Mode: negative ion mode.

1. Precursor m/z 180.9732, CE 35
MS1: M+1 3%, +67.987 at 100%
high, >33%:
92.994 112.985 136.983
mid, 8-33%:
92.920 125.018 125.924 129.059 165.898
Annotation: Tentatively Trifluoroacetic acid, O=C(O)C(F)(F)F (C2HF3O2, [M-H+HCOONa]-). Another ion of the same compound would help confirm this. Estimated probability 0.69. tR 310 s.
Peak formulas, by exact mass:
  136.983 C2HF3NaO2- (CO2 lost)
  112.985 C2F3O2- (CHNaO2 lost)

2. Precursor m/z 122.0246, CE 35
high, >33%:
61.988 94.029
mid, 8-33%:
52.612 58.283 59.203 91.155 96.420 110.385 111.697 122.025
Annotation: Tentative composition C6H4NO2-. Some main peaks are unassigned, so the spectrum may be mixed. tR 310 s.

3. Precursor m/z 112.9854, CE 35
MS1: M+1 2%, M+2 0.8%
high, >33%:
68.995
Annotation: [M-H]- of C2HF3O2, probably Trifluoroacetic acid, O=C(O)C(F)(F)F. Likely class: Carboxylic acids and derivatives. Estimated probability 0.81. tR 311 s.
Peak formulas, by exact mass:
  68.995 CF3- (CO2 lost)
Candidates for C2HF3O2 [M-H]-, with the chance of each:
  Trifluoroacetic acid, O=C(O)C(F)(F)F (81%)
  none of these (19%)

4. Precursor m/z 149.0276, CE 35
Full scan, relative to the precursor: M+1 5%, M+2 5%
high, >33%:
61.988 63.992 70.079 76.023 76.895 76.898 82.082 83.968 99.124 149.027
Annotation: Tentative composition C5H9O3S-. A better scan would help confirm this. Some main peaks are unassigned, so the spectrum may be mixed. tR 312 s.

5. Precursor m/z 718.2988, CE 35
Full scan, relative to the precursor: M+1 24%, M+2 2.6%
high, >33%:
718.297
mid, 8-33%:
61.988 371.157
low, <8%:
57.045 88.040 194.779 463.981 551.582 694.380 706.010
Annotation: Composition C29H45N6O15-; not identified further. What was isolated is the M+1 isotope of that ion. tR 312 s.

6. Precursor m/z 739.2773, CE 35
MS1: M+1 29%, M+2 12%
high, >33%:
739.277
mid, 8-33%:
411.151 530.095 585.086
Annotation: Composition C29H44N6NaO15-; not identified further. Another ion of the same compound would help confirm this. tR 312 s.

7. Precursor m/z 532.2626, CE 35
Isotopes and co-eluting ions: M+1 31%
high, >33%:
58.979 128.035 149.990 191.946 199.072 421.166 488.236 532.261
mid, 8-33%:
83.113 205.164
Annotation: Likely formula C22H39N5O10 ([M-H]-, ion C22H38N5O10-). A better scan would help confirm this. Estimated probability 0.92. tR 313 s.
Peak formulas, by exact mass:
  532.261 C22H38N5O10- precursor
  488.236 C20H34N5O9- (C2H4O lost)
  199.072 C8H11N2O4-
  128.035 C5H6NO3-

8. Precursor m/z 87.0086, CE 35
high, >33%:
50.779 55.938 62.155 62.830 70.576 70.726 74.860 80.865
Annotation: Composition C3H3O3-; not identified further. Possibly formed in the source. Some main peaks are unassigned, so the spectrum may be mixed. tR 313 s.

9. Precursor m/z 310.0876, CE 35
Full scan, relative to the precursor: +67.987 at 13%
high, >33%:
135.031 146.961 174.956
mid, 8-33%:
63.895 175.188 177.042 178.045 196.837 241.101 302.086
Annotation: Composition C12H13N4O6-; not identified further. What was isolated is the M+1 isotope of that ion. tR 314 s.

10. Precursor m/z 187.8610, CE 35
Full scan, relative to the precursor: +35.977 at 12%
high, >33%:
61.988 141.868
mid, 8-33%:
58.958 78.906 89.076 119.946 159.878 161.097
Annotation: Reads as inorganic or metal-containing ion. Estimated probability 0.80. tR 314 s.

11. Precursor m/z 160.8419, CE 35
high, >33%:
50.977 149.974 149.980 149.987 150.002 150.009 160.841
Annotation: Reads as inorganic or metal-containing ion. A better scan would help confirm this. Estimated probability 0.78. tR 314 s.

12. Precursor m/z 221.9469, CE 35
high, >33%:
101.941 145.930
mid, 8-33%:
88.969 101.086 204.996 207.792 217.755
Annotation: Reads as inorganic or metal-containing ion. Estimated probability 0.80. tR 315 s.

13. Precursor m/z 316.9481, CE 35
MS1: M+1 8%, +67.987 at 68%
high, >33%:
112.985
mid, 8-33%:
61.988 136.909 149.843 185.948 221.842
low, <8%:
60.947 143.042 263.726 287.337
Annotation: Reads as inorganic or metal-containing ion. Estimated probability 0.80. tR 316 s.

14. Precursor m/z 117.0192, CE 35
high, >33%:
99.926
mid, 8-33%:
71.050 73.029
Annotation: Tentative composition C4H5O4-. A better scan would help confirm this. Some main peaks are unassigned, so the spectrum may be mixed. The spectrum may be mixed. tR 316 s.

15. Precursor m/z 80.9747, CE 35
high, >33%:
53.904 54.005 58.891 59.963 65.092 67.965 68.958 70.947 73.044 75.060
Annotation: Reads as inorganic or metal-containing ion. Estimated probability 0.65. tR 317 s.

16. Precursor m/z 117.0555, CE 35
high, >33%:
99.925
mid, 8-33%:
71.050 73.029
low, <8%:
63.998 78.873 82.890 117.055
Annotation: Composition C5H9O3-; not identified further. A better scan would help confirm this. The spectrum may be mixed. tR 318 s.

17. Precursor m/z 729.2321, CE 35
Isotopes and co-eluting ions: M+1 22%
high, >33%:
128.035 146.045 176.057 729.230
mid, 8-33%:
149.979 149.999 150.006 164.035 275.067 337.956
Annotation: Composition C30H34N9O13-; not identified further. Likely class: Carboxylic acids and derivatives. What was isolated is the M+1 isotope of that ion. Estimated probability 0.96. tR 318 s.

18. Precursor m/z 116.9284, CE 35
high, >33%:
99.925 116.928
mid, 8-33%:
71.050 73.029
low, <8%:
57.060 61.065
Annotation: Reads as inorganic or metal-containing ion. A better scan would help confirm this. Estimated probability 0.78. tR 319 s.

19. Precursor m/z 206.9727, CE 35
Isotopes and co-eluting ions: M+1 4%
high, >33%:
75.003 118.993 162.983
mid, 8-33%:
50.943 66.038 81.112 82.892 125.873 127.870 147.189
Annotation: Reads as inorganic or metal-containing ion. A better scan would help confirm this. Estimated probability 0.78. tR 319 s.

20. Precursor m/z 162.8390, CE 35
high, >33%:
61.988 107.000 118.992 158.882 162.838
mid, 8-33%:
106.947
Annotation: Reads as inorganic or metal-containing ion. Estimated probability 0.65. tR 320 s.

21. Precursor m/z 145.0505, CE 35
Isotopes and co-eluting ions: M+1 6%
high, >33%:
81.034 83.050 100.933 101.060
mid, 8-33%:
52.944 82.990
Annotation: Composition C6H9O4-; not identified further. Likely class: Fatty Acyls. Estimated probability 1.00. tR 321 s.
Peak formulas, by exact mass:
  101.060 C5H9O2- (CO2 lost)
  83.050 C5H7O- (CH2O3 lost)
  81.034 C5H5O- (CH2O2 + H2O lost)

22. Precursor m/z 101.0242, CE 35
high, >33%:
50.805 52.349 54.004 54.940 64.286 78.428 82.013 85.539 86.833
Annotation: Tentative composition C4H5O3-. Possibly formed in the source. Some main peaks are unassigned, so the spectrum may be mixed. The spectrum may be mixed. tR 322 s.

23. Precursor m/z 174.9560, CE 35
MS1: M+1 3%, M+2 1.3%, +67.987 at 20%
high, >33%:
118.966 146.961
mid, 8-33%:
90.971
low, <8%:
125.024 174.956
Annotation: Reads as calcium adduct ion (CaC3H3O6-). Estimated probability 0.89. tR 322 s.

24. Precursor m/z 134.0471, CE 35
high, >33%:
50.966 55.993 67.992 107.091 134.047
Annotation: Tentative composition C5H4N5-. A better scan would help confirm this. Some main peaks are unassigned, so the spectrum may be mixed. tR 323 s.

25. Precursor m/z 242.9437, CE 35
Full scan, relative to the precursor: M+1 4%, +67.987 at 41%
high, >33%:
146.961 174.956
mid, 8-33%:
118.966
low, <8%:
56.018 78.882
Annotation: Reads as inorganic or metal-containing ion. A better scan would help confirm this. Estimated probability 0.78. tR 325 s.

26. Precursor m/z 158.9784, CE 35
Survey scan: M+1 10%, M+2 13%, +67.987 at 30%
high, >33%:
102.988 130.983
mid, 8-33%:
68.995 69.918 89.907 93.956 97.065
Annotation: Reads as magnesium adduct ion (MgC3H3O6-). A better scan would help confirm this. Estimated probability 0.84. tR 326 s.

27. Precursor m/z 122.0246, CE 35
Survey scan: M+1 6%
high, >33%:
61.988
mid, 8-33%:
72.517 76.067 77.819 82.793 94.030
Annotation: Tentative composition C6H4NO2-. A better scan would help confirm this. Some main peaks are unassigned, so the spectrum may be mixed. tR 326 s.

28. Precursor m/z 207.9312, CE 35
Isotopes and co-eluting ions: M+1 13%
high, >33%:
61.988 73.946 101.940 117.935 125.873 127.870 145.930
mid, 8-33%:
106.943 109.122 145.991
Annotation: Reads as inorganic or metal-containing ion. Estimated probability 0.80. tR 328 s.

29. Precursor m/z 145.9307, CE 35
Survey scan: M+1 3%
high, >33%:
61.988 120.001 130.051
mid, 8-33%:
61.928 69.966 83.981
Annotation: Reads as inorganic or metal-containing ion. Estimated probability 0.65. tR 330 s.

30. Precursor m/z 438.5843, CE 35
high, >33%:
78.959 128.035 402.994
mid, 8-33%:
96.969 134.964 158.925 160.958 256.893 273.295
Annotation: Reads as inorganic or metal-containing ion. Estimated probability 0.65. tR 330 s.

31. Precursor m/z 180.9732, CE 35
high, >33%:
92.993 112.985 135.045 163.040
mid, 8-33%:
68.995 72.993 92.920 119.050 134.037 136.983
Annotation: Tentatively Trifluoroacetic acid, O=C(O)C(F)(F)F (C2HF3O2, [M-H+HCOONa]-). Another ion of the same compound would help confirm this. Estimated probability 0.67. The spectrum may be mixed. tR 331 s.
Peak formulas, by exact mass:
  136.983 C2HF3NaO2- (CO2 lost)
  112.985 C2F3O2- (CHNaO2 lost)
  72.993 C2HO3-
  68.995 CF3-

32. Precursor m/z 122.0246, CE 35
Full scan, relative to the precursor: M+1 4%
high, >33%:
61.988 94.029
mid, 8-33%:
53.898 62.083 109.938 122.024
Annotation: Tentative composition C6H4NO2-. A better scan would help confirm this. Some main peaks are unassigned, so the spectrum may be mixed. tR 331 s.

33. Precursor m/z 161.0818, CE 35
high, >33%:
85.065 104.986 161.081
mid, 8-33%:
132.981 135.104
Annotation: Tentative composition C7H13O4-. Estimated probability 0.83. The spectrum may be mixed. tR 332 s.
Peak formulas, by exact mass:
  161.081 C7H13O4- precursor
  85.065 C5H9O- (C2H4O3 lost)

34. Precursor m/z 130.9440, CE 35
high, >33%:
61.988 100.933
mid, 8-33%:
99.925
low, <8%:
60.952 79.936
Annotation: Reads as inorganic or metal-containing ion. Estimated probability 0.80. The spectrum may be mixed. tR 332 s.

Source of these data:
Sample origin: Vibrio cholerae
Acquired on: Thermo Fusion Orbitrap
Strain: N16961 background
Method: rp neg
Material: bacterial cells
Sample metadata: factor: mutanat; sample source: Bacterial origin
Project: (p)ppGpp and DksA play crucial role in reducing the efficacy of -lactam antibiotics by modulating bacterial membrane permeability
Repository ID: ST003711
